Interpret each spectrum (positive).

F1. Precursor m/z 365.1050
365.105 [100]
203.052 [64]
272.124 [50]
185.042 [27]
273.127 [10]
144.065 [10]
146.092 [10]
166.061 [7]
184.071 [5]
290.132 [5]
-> Likely formula C12H22O11 ([M+Na]+, ion C12H22NaO11+). Estimated probability 0.76. Retention 0.3 min.
Annotated peaks: 365.105: C12H22NaO11+ (precursor); 203.052: C6H12NaO6+; 185.042: C6H10NaO5+

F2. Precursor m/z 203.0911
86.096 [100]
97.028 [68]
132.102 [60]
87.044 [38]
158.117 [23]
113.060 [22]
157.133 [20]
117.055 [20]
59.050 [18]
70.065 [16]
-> Small ions: 117.055 C5H9O3+, 113.060 C6H9O2+, 97.028 C5H5O2+, 87.044 C4H7O2+, 70.065 C4H8N+, 59.050 C3H7O+. No confident formula. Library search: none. Retention 0.5 min.

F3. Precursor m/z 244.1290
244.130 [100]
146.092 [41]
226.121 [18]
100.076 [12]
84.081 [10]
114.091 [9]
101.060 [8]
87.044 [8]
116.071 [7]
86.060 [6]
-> Ion formula probably C10H18N3O4+. A better scan would help confirm this. Estimated probability 0.80. Retention 0.4 min.
Annotated peaks: 244.130: C10H18N3O4+ (precursor); 146.092: C5H12N3O2+ loss of C5H6O2; 116.071: C5H10NO2+; 114.091: C6H12NO+; 101.060: C5H9O2+; 100.076: C5H10NO+; 87.044: C4H7O2+; 86.060: C4H8NO+; 84.081: C5H10N+

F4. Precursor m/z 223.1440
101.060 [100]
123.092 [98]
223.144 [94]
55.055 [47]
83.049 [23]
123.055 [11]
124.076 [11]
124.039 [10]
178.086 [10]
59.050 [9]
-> Ion formula C12H19N2O2+; adduct and structure open. A better scan would help confirm this. Estimated probability 0.97. Retention 0.4 min.
Annotated peaks: 223.144: C12H19N2O2+ (precursor); 178.086: C10H12NO2+ loss of C2H7N; 124.076: C7H10NO+ loss of C5H9NO; 124.039: C6H6NO2+ loss of C6H13N; 123.092: C7H11N2+; 123.055: C6H7N2O+; 101.060: C5H9O2+; 83.049: C5H7O+; 59.050: C3H7O+; 55.055: C4H7+

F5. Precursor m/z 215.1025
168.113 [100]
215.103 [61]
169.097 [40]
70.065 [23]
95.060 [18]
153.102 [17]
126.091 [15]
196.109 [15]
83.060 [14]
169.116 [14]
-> Ion formula C9H15N2O4+; adduct and structure open. Estimated probability 0.97. Retention 0.4 min.
Annotated peaks: 215.103: C9H15N2O4+ (precursor); 169.097: C8H13N2O2+ loss of CH2O2; 153.102: C8H13N2O+ loss of CH2O3; 126.091: C7H12NO+ loss of C2H3NO3; 95.060: C5H7N2+; 83.060: C4H7N2+; 70.065: C4H8N+

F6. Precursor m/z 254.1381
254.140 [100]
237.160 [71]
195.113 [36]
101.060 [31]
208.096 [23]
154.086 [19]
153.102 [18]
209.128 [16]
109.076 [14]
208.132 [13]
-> Ion formula probably C13H20NO4+. Retention 0.6 min.

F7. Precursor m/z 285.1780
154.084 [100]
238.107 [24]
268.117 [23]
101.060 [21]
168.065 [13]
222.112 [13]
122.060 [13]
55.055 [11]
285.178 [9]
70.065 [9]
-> Small ions: 101.060 C5H9O2+, 70.065 C4H8N+, 55.055 C4H7+. No confident formula. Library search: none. Retention 0.3 min.

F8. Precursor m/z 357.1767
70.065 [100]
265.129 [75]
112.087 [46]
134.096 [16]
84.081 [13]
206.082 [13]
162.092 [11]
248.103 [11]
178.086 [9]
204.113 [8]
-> Small ions: 134.096 C9H12N+, 112.087 C5H10N3+, 84.081 C5H10N+, 70.065 C4H8N+. Candidate ion formulas, none certain: C15H25N4O6+ (score 0.37, explains 100%). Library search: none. Retention 0.5 min.

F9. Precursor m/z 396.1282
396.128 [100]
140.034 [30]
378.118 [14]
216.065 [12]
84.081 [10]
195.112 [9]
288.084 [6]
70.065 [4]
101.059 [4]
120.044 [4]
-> Ion formula probably C18H22NO9+. Estimated probability 0.66. Retention 0.5 min.
Annotated peaks: 396.128: C18H22NO9+ (precursor); 378.118: C18H20NO8+ loss of H2O; 288.084: C12H16O8+•; 216.065: C12H10NO3+; 140.034: C6H6NO3+; 120.044: C7H6NO+; 101.059: C5H9O2+; 84.081: C5H10N+; 70.065: C4H8N+
Structure candidates for C18H21NO9 [M+H]+, most likely first: 0.14 CC(=O)OC(C(N)=O)C1OC(Oc2ccccc2)C(OC(C)=O)C1OC(C)=O; 0.04 COc1ccc(N2C(=O)C(OC(C)=O)C(OC(C)=O)C(OC(C)=O)C2O)cc1; 0.04 CC(=O)OCC1OC(Oc2ccccc2)C(=NO)C(OC(C)=O)C1OC(C)=O; 0.78 not listed

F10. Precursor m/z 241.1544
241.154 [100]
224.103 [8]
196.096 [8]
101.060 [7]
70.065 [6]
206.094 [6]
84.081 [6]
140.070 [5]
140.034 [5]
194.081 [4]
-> Ion formula probably C12H21N2O3+. Estimated probability 0.57. Retention 0.4 min.
Annotated peaks: 241.154: C12H21N2O3+ (precursor); 196.096: C10H14NO3+ loss of C2H7N; 140.070: C7H10NO2+; 140.034: C6H6NO3+; 101.060: C5H9O2+; 84.081: C5H10N+; 70.065: C4H8N+

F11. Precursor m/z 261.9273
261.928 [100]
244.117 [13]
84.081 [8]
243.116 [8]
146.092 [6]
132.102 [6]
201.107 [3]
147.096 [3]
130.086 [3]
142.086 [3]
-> No confident formula. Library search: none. Retention 0.2 min.

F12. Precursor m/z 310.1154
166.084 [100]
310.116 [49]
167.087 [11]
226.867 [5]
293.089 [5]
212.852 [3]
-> Ion formula probably C12H21KN3O4+. This ion alone may not settle the call. Retention 0.3 min.

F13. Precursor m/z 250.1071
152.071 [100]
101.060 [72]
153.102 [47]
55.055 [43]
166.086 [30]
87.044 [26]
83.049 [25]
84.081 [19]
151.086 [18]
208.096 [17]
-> Ion formula probably C13H16NO4+. Estimated probability 0.59. Retention 0.5 min.
Annotated peaks: 208.096: C11H14NO3+ loss of C2H2O; 166.086: C9H12NO2+ loss of C4H4O2; 152.071: C8H10NO2+ loss of C5H6O2; 101.060: C5H9O2+; 87.044: C4H7O2+; 84.081: C5H10N+; 83.049: C5H7O+; 55.055: C4H7+

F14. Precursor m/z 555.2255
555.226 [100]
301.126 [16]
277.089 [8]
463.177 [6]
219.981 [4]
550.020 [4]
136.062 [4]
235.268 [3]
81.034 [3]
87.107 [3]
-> Small ions: 136.062 C5H6N5+, 81.034 C5H5O+. No confident formula. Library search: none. Retention 0.5 min.

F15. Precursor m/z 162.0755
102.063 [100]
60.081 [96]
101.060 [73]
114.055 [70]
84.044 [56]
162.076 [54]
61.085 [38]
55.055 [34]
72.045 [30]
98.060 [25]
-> Ion formula C6H12NO4+; adduct and structure open. Estimated probability 1.00. Retention 0.2 min.
Annotated peaks: 162.076: C6H12NO4+ (precursor); 114.055: C5H8NO2+ loss of CH4O2; 101.060: C5H9O2+ loss of CH3NO2; 98.060: C5H8NO+ loss of CH2O2 + H2O; 84.044: C4H6NO+ loss of C2H6O3; 72.045: C3H6NO+ loss of C3H6O3; 60.081: C3H10N+; 55.055: C4H7+
Structure candidates for C6H13NO5 [M+H-H2O]+, most likely first: 0.11 Glucosamine, NC1C(O)OC(CO)C(O)C1O; 0.09 2-amino-6-(hydroxymethyl)oxane-3,4,5-triol, NC1OC(CO)C(O)C(O)C1O; 0.04 3-amino-3-deoxy-glucopyranose, NC1C(O)C(O)OC(CO)C1O; 0.76 not listed

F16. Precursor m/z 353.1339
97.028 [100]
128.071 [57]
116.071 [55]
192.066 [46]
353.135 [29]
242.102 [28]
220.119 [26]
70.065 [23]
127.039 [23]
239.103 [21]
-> Likely formula C16H20N2O7 ([M+H]+, ion C16H21N2O7+). Estimated probability 0.80. Retention 0.5 min.
Annotated peaks: 353.135: C16H21N2O7+ (precursor); 242.102: C11H16NO5+; 239.103: C11H15N2O4+; 192.066: C10H10NO3+; 128.071: C6H10NO2+; 127.039: C6H7O3+; 116.071: C5H10NO2+; 97.028: C5H5O2+; 70.065: C4H8N+

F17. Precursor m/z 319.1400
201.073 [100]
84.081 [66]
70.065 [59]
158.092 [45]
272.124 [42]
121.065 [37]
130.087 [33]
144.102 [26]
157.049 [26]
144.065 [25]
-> Small ions: 158.092 C6H12N3O2+, 144.102 C7H14NO2+, 144.065 C6H10NO3+, 130.087 C6H12NO2+, 121.065 C8H9O+, 84.081 C5H10N+, 70.065 C4H8N+. No confident formula. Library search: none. Retention 0.4 min.

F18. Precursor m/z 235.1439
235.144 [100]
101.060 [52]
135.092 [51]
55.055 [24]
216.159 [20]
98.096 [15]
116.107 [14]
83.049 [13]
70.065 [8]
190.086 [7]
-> Ion formula probably C13H19N2O2+. Estimated probability 0.83. Retention 0.5 min.
Annotated peaks: 235.144: C13H19N2O2+ (precursor); 190.086: C11H12NO2+ loss of C2H7N; 135.092: C8H11N2+; 116.107: C6H14NO+; 101.060: C5H9O2+; 98.096: C6H12N+; 83.049: C5H7O+; 70.065: C4H8N+; 55.055: C4H7+

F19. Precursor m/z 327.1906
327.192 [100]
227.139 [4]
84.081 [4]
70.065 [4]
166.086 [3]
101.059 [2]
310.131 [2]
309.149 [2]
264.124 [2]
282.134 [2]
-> Ion formula probably C16H27N2O5+. This ion alone may not settle the call. Estimated probability 0.55. Retention 0.5 min.
Annotated peaks: 327.192: C16H27N2O5+ (precursor); 282.134: C14H20NO5+ loss of C2H7N; 227.139: C11H19N2O3+; 166.086: C9H12NO2+; 101.059: C5H9O2+; 84.081: C5H10N+; 70.065: C4H8N+

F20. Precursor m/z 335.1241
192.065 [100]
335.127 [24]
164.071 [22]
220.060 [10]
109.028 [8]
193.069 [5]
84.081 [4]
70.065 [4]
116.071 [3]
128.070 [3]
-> Ion formula probably C16H19N2O6+. This ion alone may not settle the call. Estimated probability 0.58. Retention 0.5 min.
Annotated peaks: 335.127: C16H19N2O6+ (precursor); 220.060: C11H10NO4+; 192.065: C10H10NO3+; 164.071: C9H10NO2+; 109.028: C6H5O2+; 84.081: C5H10N+

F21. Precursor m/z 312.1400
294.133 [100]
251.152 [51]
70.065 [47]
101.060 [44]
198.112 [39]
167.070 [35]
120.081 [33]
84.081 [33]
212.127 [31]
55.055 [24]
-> Small ions: 120.081 C8H10N+, 101.060 C5H9O2+, 84.081 C5H10N+, 70.065 C4H8N+, 55.055 C4H7+. No confident formula. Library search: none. Retention 0.5 min.

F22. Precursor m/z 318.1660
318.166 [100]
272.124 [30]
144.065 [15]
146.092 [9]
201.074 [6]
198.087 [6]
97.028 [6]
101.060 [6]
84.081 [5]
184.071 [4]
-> Ion formula probably C13H24N3O6+. The call may need more than this one scan. Estimated probability 0.65. Retention 0.5 min.
Annotated peaks: 318.166: C13H24N3O6+ (precursor); 272.124: C11H18N3O5+ loss of C2H6O; 201.074: C7H11N3O4+•; 198.087: C8H12N3O3+; 184.071: C7H10N3O3+; 146.092: C5H12N3O2+; 144.065: C6H10NO3+; 101.060: C5H9O2+; 97.028: C5H5O2+; 84.081: C5H10N+
Structure candidates for C13H23N3O6 [M+H]+, most likely first: 0.09 Leu-Asp-Ala, CC(C)CC(N)C(=O)NC(CC(=O)O)C(=O)NC(C)C(=O)O; 0.05 Ile-Asp-Ala, CCC(C)C(N)C(=O)NC(CC(=O)O)C(=O)NC(C)C(=O)O; 0.86 not listed

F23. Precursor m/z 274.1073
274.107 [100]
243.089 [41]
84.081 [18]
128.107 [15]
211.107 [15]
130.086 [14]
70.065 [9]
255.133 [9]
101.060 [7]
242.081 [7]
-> Mass differences fit CH4O to 242.081. Candidate ion formulas, none certain: C15H16NO4+ (score 0.66, explains 74%). The first would be C15H15NO4 as [M+H]+. If C15H16NO4+: fragment formulas: 242.081 C14H12NO3+, 101.060 C5H9O2+, 84.081 C5H10N+, 70.065 C4H8N+. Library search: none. Retention 0.5 min.

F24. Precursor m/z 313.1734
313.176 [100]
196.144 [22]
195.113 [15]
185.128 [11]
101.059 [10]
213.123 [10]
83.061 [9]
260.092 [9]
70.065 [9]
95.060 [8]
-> Small ions: 101.059 C5H9O2+, 95.060 C5H7N2+, 83.061 C4H7N2+, 70.065 C4H8N+. No confident formula. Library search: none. Retention 0.6 min.

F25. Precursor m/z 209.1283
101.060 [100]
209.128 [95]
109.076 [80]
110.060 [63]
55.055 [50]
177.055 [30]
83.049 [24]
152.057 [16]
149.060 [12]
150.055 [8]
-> Ion formula probably C11H17N2O2+. Estimated probability 0.84. Retention 0.4 min.
Annotated peaks: 209.128: C11H17N2O2+ (precursor); 150.055: C8H8NO2+ loss of C3H9N; 149.060: C9H9O2+ loss of C2H8N2; 110.060: C6H8NO+ loss of C5H9NO; 109.076: C6H9N2+; 101.060: C5H9O2+; 83.049: C5H7O+; 55.055: C4H7+

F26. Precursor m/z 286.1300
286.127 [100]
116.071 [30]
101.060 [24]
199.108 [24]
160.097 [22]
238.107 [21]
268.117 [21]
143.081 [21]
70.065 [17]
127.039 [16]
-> Small ions: 160.097 C7H14NO3+, 143.081 C6H11N2O2+, 127.039 C6H7O3+, 116.071 C5H10NO2+, 101.060 C5H9O2+, 70.065 C4H8N+. No confident formula. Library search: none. Retention 0.3 min.

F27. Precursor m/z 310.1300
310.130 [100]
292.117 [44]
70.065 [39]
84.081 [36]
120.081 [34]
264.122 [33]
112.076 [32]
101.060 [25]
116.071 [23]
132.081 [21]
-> Small ions: 132.081 C9H10N+, 120.081 C8H10N+, 116.071 C5H10NO2+, 112.076 C6H10NO+, 101.060 C5H9O2+, 84.081 C5H10N+, 70.065 C4H8N+. No confident formula. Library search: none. Retention 0.6 min.

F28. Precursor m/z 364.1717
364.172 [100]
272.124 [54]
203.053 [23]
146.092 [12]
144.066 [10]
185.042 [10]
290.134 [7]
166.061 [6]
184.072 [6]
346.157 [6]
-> Small ions: 146.092 C5H12N3O2+, 144.066 C6H10NO3+. No confident formula. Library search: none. Retention 0.3 min.

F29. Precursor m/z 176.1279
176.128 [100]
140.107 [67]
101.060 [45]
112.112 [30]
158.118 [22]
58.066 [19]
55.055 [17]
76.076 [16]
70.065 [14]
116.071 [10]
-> Tentatively 5-(2-hydroxypropylamino)pentanoic acid, CC(O)CNCCCCC(=O)O (C8H17NO3, [M+H]+). Estimated probability 0.61. Retention 0.3 min.
Annotated peaks: 176.128: C8H18NO3+ (precursor); 158.118: C8H16NO2+ loss of H2O; 140.107: C8H14NO+ loss of 2 H2O; 116.071: C5H10NO2+ loss of C3H8O; 112.112: C7H14N+ loss of CH2O2 + H2O; 101.060: C5H9O2+ loss of C3H9NO; 76.076: C3H10NO+; 70.065: C4H8N+; 58.066: C3H8N+; 55.055: C4H7+
Structure candidates for C8H17NO3 [M+H]+, most likely first: 0.61 5-(2-hydroxypropylamino)pentanoic acid, CC(O)CNCCCCC(=O)O; 0.09 5-(3-hydroxypropylamino)pentanoic acid, O=C(O)CCCCNCCCO; 0.30 not listed

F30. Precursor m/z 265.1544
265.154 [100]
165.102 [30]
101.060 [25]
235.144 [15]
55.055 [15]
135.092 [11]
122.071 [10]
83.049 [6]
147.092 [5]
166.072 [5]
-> Ion formula probably C14H21N2O3+. A better scan would help confirm this. Estimated probability 0.83. Retention 0.4 min.
Annotated peaks: 265.154: C14H21N2O3+ (precursor); 235.144: C13H19N2O2+ loss of CH2O; 165.102: C9H13N2O+; 147.092: C9H11N2+; 135.092: C8H11N2+; 101.060: C5H9O2+; 83.049: C5H7O+; 55.055: C4H7+

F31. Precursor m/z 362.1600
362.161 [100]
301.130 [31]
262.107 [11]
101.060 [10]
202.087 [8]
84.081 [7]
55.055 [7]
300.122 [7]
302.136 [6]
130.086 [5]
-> Candidate ion formulas, none certain: C19H24NO6+ (score 0.56, explains 92%). If C19H24NO6+: fragment formulas: 300.122 C17H18NO4+, 262.107 C14H16NO4+, 202.087 C12H12NO2+, 101.060 C5H9O2+, 55.055 C4H7+. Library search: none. Retention 0.5 min.

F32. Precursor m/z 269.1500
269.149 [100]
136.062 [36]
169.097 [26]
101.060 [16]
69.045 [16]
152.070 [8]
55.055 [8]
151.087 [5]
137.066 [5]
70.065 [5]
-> Ion formula probably C13H21N2O4+. A better scan would help confirm this. Estimated probability 0.65. Retention 0.5 min.
Annotated peaks: 269.149: C13H21N2O4+ (precursor); 169.097: C8H13N2O2+; 152.070: C8H10NO2+; 151.087: C8H11N2O+; 101.060: C5H9O2+; 70.065: C4H8N+; 69.045: C3H5N2+; 55.055: C4H7+

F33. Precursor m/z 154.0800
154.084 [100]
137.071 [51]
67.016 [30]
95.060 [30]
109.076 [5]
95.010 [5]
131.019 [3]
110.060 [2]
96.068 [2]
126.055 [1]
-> No confident formula. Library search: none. Retention 0.3 min.

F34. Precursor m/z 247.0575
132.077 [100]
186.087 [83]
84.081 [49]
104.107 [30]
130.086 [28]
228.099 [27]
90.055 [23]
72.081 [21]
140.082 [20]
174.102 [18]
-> Small ions: 140.082 C6H10N3O+, 130.086 C6H12NO2+, 90.055 C3H8NO2+, 84.081 C5H10N+, 72.081 C4H10N+. No confident formula. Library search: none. Retention 0.3 min.

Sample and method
Organism or sample type: Homo sapiens
Mass spectrometer: Q Exactive
Preparation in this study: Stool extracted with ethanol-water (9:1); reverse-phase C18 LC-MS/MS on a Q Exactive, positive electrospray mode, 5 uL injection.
Run details: method: C18 reverse phase, positive mode, Q Exactive; time: visit 2; extract: ethanol-water (9:1); material: stool; treatment: sleep restriction/sleep loss
Dataset: ONR Primary - Stool
